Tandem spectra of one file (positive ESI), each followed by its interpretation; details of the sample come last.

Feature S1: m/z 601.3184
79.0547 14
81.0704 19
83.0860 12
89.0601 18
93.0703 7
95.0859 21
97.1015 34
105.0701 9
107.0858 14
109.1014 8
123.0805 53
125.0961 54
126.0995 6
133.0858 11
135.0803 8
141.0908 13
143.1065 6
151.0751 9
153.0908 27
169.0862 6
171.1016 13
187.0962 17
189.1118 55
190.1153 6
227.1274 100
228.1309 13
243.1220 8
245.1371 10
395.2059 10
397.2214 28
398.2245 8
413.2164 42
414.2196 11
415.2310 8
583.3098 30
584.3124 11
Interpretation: Precursor loses H2O to 583.3098. Fragments with one fitting formula: 171.1016 C9H15O3+, 143.1065 C8H15O2+, 135.0803 C9H11O+, 125.0961 C8H13O+, 123.0805 C8H11O+, 109.1014 C8H13+, 107.0858 C8H11+, 105.0701 C8H9+, 97.1015 C7H13+, 95.0859 C7H11+, 93.0703 C7H9+, 89.0601 C4H9O2+, 83.0860 C6H11+, 81.0704 C6H9+, 79.0547 C6H7+. Ranked ion formulas (unconfirmed): C28H50NaO12+ (score 0.30, explains 93%); C34H49O7S+ (score 0.11, explains 93%). Retention time: 288 s.

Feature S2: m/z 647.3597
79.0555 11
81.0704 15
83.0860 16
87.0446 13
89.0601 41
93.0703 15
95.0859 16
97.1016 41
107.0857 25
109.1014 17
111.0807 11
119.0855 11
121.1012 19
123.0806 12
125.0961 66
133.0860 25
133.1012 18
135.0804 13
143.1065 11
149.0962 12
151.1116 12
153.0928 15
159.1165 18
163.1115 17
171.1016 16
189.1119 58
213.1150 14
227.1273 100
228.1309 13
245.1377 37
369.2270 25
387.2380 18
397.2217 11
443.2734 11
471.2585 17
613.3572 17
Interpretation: Fragments with one fitting formula: 171.1016 C9H15O3+, 159.1165 C12H15+, 151.1116 C10H15O+, 149.0962 C10H13O+, 143.1065 C8H15O2+, 135.0804 C9H11O+, 125.0961 C8H13O+, 123.0806 C8H11O+, 121.1012 C9H13+, 119.0855 C9H11+, 111.0807 C7H11O+, 109.1014 C8H13+, 107.0857 C8H11+, 97.1016 C7H13+, 95.0859 C7H11+, 93.0703 C7H9+, 89.0601 C4H9O2+, 87.0446 C4H7O2+, 83.0860 C6H11+, 81.0704 C6H9+. Retention time: 287 s.

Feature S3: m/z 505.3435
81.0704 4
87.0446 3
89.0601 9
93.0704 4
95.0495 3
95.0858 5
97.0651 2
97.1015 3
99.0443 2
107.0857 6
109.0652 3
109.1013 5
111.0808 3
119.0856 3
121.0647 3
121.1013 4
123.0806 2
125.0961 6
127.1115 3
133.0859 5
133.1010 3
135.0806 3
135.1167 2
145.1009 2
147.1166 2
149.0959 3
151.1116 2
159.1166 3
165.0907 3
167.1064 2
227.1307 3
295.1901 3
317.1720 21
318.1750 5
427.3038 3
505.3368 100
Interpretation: Fragments with one fitting formula: 159.1166 C12H15+, 151.1116 C10H15O+, 147.1166 C11H15+, 145.1009 C11H13+, 135.1167 C10H15+, 135.0806 C9H11O+, 125.0961 C8H13O+, 123.0806 C8H11O+, 121.1013 C9H13+, 121.0647 C8H9O+, 119.0856 C9H11+, 111.0808 C7H11O+, 109.1013 C8H13+, 109.0652 C7H9O+, 107.0857 C8H11+, 99.0443 C5H7O2+, 97.1015 C7H13+, 97.0651 C6H9O+, 95.0858 C7H11+, 95.0495 C6H7O+, 93.0704 C7H9+, 89.0601 C4H9O2+, 87.0446 C4H7O2+, 81.0704 C6H9+. Retention time: 291 s.

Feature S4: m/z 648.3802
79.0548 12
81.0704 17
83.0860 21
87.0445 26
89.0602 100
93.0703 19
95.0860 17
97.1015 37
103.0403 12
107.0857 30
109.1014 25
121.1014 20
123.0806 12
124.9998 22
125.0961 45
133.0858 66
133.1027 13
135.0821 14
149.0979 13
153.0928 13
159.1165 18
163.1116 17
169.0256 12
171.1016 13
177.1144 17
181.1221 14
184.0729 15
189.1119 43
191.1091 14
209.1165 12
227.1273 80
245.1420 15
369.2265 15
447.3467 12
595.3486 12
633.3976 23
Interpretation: Ranked ion formulas (unconfirmed): C28H58NO15+ (score 0.75, explains 88%). The first would be C28H54O15 as [M+NH4]+. Assuming C28H58NO15+: fragments: 227.1273 C12H19O4+, 209.1165 C12H17O3+, 189.1119 C9H17O4+, 181.1221 C11H17O2+, 171.1016 C9H15O3+, 163.1116 C11H15O+, 159.1165 C12H15+, 125.0961 C8H13O+, 123.0806 C8H11O+, 121.1014 C9H13+, 109.1014 C8H13+, 107.0857 C8H11+, 97.1015 C7H13+, 95.0860 C7H11+, 93.0703 C7H9+, 89.0602 C4H9O2+, 87.0445 C4H7O2+, 83.0860 C6H11+, 81.0704 C6H9+, 79.0548 C6H7+. Retention time: 292 s.

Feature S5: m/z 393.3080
81.0703 3 C6H9+
89.0600 2
93.0702 3 C7H9+
95.0495 2
95.0859 3 C7H11+
99.0444 3 C5H7O2+
99.0808 2
107.0858 3 C8H11+
109.0651 2 C7H9O+
109.1014 3 C8H13+
119.0857 2
121.1013 3 C9H13+
123.0806 2 C8H11O+
125.0962 4 C8H13O+
126.0526 48 C4H9NNaO2+
127.0562 2
127.0752 2
127.1119 2 C8H15O+
133.1011 2
135.0801 2
136.0523 2
145.1013 2
149.0231 3
149.0957 2 C10H13O+
150.0266 2
163.0724 2
163.1117 2 C11H15O+
183.1741 2 C12H23O+
189.1274 2
268.2631 23 C17H34NO+ loss of C4H8NNaO2
269.2666 5
290.2449 39 C17H33NNaO+ loss of C4H9NO2
291.2483 10
335.3027 49 C19H40N2NaO+ loss of C2H2O2
336.3059 14
393.3082 100 C21H42N2NaO3+ precursor
Interpretation: Tentatively Myristamidopropyl betaine, CCCCCCCCCCCCCC(=O)NCCC[N+](C)(C)CC(=O)[O-] or a related isomer (C21H42N2O3, [M+Na]+). A better scan would help confirm this. Confidence 0.61. Retention time: 292 s.
Chance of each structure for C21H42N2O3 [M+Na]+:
- 0.61 Myristamidopropyl betaine, CCCCCCCCCCCCCC(=O)NCCC[N+](C)(C)CC(=O)[O-]
- 0.39 not listed

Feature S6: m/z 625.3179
79.0547 1
81.0705 1 C6H9+
83.0861 2 C6H11+
87.0445 1 C4H7O2+
89.0602 7 C4H9O2+
93.0703 2 C7H9+
95.0859 1 C7H11+
97.1015 6 C7H13+
99.0445 1
107.0857 3 C8H11+
109.0651 1
109.1013 1 C8H13+
121.0649 2 C8H9O+
123.0804 1 C8H11O+
125.0000 1
125.0961 10 C8H13O+
126.0992 1
133.0859 5
135.0803 2 C9H11O+
153.0905 1
159.1167 2 C12H15+
165.0909 1 C10H13O2+
171.1016 2 C9H15O3+
189.1119 6 C9H17O4+
193.0841 1
211.0938 28 C9H16NaO4+
212.0974 3
227.1274 13 C12H19O4+
228.1308 2
249.1093 1 C12H18NaO4+
291.2308 2
415.2315 1
437.2138 29 C21H34NaO8+ loss of C9H16O4
438.2172 8
609.3384 3
625.3185 100 C30H50NaO12+ precursor
Interpretation: Tentative composition C30H50NaO12+. Retention time: 294 s.

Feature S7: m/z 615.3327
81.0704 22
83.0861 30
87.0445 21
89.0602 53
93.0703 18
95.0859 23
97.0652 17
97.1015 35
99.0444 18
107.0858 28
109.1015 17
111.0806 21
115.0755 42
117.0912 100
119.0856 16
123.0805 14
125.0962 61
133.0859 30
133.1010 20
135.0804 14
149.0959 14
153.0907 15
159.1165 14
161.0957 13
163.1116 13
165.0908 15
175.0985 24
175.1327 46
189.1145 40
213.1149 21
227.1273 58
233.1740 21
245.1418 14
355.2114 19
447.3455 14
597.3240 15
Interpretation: Precursor loses H2O to 597.3240. Fragments with one fitting formula: 163.1116 C11H15O+, 159.1165 C12H15+, 135.0804 C9H11O+, 125.0962 C8H13O+, 123.0805 C8H11O+, 119.0856 C9H11+, 117.0912 C6H13O2+, 115.0755 C6H11O2+, 111.0806 C7H11O+, 109.1015 C8H13+, 107.0858 C8H11+, 99.0444 C5H7O2+, 97.1015 C7H13+, 97.0652 C6H9O+, 95.0859 C7H11+, 93.0703 C7H9+, 89.0602 C4H9O2+, 87.0445 C4H7O2+, 83.0861 C6H11+, 81.0704 C6H9+. Ranked ion formulas (unconfirmed): C26H51N2O14+ (score 0.29, explains 96%). Retention time: 289 s.

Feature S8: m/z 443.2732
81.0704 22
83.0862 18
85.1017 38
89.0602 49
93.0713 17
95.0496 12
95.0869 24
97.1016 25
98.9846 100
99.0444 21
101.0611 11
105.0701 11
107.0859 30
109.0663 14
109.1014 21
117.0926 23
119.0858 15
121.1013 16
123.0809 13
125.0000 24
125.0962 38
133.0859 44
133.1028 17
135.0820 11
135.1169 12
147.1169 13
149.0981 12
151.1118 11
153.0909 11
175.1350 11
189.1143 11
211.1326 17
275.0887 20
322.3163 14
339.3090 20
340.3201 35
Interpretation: Fragments with one fitting formula: 151.1118 C10H15O+, 147.1169 C11H15+, 135.1169 C10H15+, 125.0962 C8H13O+, 123.0809 C8H11O+, 121.1013 C9H13+, 119.0858 C9H11+, 109.1014 C8H13+, 107.0859 C8H11+, 105.0701 C8H9+, 99.0444 C5H7O2+, 97.1016 C7H13+, 95.0496 C6H7O+, 89.0602 C4H9O2+, 85.1017 C6H13+, 83.0862 C6H11+, 81.0704 C6H9+. Retention time: 292 s.

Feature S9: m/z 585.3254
79.0555 7
81.0704 15 C6H9+
83.0860 12 C6H11+
87.0445 100 C4H7O2+
89.0602 28 C4H9O2+
93.0703 13 C7H9+
95.0496 8 C6H7O+
95.0859 19 C7H11+
97.1016 19 C7H13+
98.9855 8
99.0444 11 C5H7O2+
101.0601 8 C5H9O2+
107.0858 19 C8H11+
109.0649 9 C7H9O+
109.1015 16 C8H13+
111.0808 9 C7H11O+
117.0911 16 C6H13O2+
119.0857 9 C9H11+
121.1012 9 C9H13+
123.0806 14 C8H11O+
125.0961 30 C8H13O+
133.0858 16
133.1010 9
135.0804 8 C9H11O+
137.0961 8 C9H13O+
149.0960 8 C10H13O+
153.0910 10 C9H13O2+
159.1165 11 C12H15+
163.1137 9
173.1192 7
189.1120 20 C9H17O4+
213.1149 10
227.1273 34 C12H19O4+
245.1419 7
447.3466 8
585.3322 8 C30H49O11+ precursor
Interpretation: Tentative composition C30H49O11+. Retention time: 289 s.

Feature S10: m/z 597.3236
79.0547 1 C6H7+
81.0704 1 C6H9+
83.0860 2 C6H11+
87.0446 1 C4H7O2+
89.0602 3 C4H9O2+
93.0702 1 C7H9+
95.0858 1 C7H11+
97.1015 5 C7H13+
99.0442 1 C5H7O2+
107.0857 3 C8H11+
109.1013 1 C8H13+
117.0912 1 C6H13O2+
125.0961 9 C8H13O+
126.0992 1
133.0857 1
133.1010 1
135.0803 1 C9H11O+
143.1065 1 C8H15O2+
153.0906 1 C9H13O2+
159.1166 1 C12H15+
171.1013 1 C9H15O3+
183.0991 6 C8H16NaO3+
189.1118 5 C9H17O4+
211.0937 13 C9H16NaO4+
212.0970 2
217.1042 1 C8H18NaO5+
227.1273 10 C12H19O4+
228.1308 1
249.1093 2 C12H18NaO4+
279.0596 1
387.2369 2
409.2188 22 C20H34NaO7+ loss of C9H16O4
410.2220 5
437.2137 8 C21H34NaO8+ loss of C8H16O3
438.2163 2
597.3238 100 C29H50NaO11+ precursor
Interpretation: Tentative composition C29H50NaO11+. Retention time: 289 s.

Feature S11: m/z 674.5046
99.0808 6 C6H11O+
101.0964 5 C6H13O+
115.0755 14 C6H11O2+
117.0911 100 C6H13O2+
118.0943 7
175.1327 42 C9H19O3+
176.1361 4
233.1744 15 C12H25O4+
291.2162 4
Interpretation: Likely PPG (11), CC(O)COC(C)COC(C)COC(C)COC(C)COC(C)COC(C)COC(C)COC(C)COC(C)COC(C)CO (C33H68O12, [M+NH4]+). Likely class: Organooxygen compounds. Confidence 0.71. Retention time: 288 s.
Chance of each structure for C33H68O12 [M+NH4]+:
- 0.71 PPG (11), CC(O)COC(C)COC(C)COC(C)COC(C)COC(C)COC(C)COC(C)COC(C)COC(C)COC(C)CO
- 0.29 not listed

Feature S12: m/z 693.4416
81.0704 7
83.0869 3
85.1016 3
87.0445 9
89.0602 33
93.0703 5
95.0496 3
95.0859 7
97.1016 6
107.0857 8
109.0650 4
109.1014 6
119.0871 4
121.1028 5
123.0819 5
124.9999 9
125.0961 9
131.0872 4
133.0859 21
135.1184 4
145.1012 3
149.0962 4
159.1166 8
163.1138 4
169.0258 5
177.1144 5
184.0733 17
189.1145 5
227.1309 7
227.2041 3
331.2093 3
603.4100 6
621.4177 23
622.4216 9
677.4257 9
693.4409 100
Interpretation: Fragments with one fitting formula: 159.1166 C12H15+, 149.0962 C10H13O+, 145.1012 C11H13+, 125.0961 C8H13O+, 109.1014 C8H13+, 109.0650 C7H9O+, 107.0857 C8H11+, 97.1016 C7H13+, 95.0859 C7H11+, 95.0496 C6H7O+, 93.0703 C7H9+, 89.0602 C4H9O2+, 87.0445 C4H7O2+, 85.1016 C6H13+, 81.0704 C6H9+. Retention time: 291 s.

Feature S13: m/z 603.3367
79.0547 4 C6H7+
81.0704 4 C6H9+
83.0860 11 C6H11+
93.0703 4
97.1015 42 C7H13+
107.0857 12 C8H11+
109.1013 4
125.0961 62 C8H13O+
126.0995 7
135.0804 7 C9H11O+
143.1066 4 C8H15O2+
153.0908 23 C9H13O2+
171.1013 18 C9H15O3+
189.1119 59 C9H17O4+
190.1154 6
227.1274 100 C12H19O4+
228.1308 14
245.1380 12 C12H21O5+
379.2106 10 C21H31O6+
397.2215 44 C21H33O7+
398.2248 12
415.2320 47 C21H35O8+ loss of C9H16O4
416.2353 13
549.3054 7 C30H45O9+ loss of 3 H2O
550.3089 3
567.3155 14 C30H47O10+ loss of 2 H2O
568.3195 5
585.3266 10 C30H49O11+ loss of H2O
586.3298 5
Interpretation: Tentative composition C30H51O12+. Retention time: 294 s.

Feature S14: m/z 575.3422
79.0547 9 C6H7+
81.0703 7 C6H9+
83.0860 17 C6H11+
89.0601 3
93.0702 4
97.1015 61 C7H13+
98.1048 5
107.0857 19 C8H11+
109.1013 4 C8H13+
125.0960 100 C8H13O+
126.0994 9
135.0803 8 C9H11O+
143.1065 13 C8H15O2+
153.0907 16 C9H13O2+
171.1012 25 C9H15O3+
189.1118 96 C9H17O4+
190.1151 11
199.1322 3
227.1273 88 C12H19O4+
228.1306 14
245.1378 22 C12H21O5+
246.1411 4
277.1794 3
295.1899 3
369.2263 42 C20H33O6+
370.2297 11
387.2368 52 C20H35O7+ loss of C9H16O4
388.2404 14
397.2212 12 C21H33O7+ loss of C8H18O4
398.2249 3
415.2317 29 C21H35O8+ loss of C8H16O3
416.2348 8
539.3204 22 C29H47O9+ loss of 2 H2O
540.3240 9
557.3308 17 C29H49O10+ loss of H2O
558.3347 6
Interpretation: Tentative composition C29H51O11+. Retention time: 289 s.

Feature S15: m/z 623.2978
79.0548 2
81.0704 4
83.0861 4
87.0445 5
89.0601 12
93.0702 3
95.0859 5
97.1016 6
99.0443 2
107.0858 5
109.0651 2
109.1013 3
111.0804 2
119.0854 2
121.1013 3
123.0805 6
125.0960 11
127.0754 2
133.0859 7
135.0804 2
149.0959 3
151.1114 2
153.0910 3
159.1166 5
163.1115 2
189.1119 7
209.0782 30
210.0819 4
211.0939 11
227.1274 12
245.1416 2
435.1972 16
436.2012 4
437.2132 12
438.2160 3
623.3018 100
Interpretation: Fragments with one fitting formula: 159.1166 C12H15+, 135.0804 C9H11O+, 127.0754 C7H11O2+, 125.0960 C8H13O+, 123.0805 C8H11O+, 121.1013 C9H13+, 119.0854 C9H11+, 111.0804 C7H11O+, 109.1013 C8H13+, 109.0651 C7H9O+, 107.0858 C8H11+, 99.0443 C5H7O2+, 97.1016 C7H13+, 95.0859 C7H11+, 93.0702 C7H9+, 89.0601 C4H9O2+, 87.0445 C4H7O2+, 83.0861 C6H11+, 81.0704 C6H9+, 79.0548 C6H7+. Retention time: 288 s.

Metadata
Source given for the study: drinking fountain
Acquired on: Q Exactive
Preparation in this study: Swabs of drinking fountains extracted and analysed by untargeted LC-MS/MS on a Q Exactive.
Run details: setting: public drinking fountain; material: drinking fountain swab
Data set: Wide MS Course Human Habitat Group 5
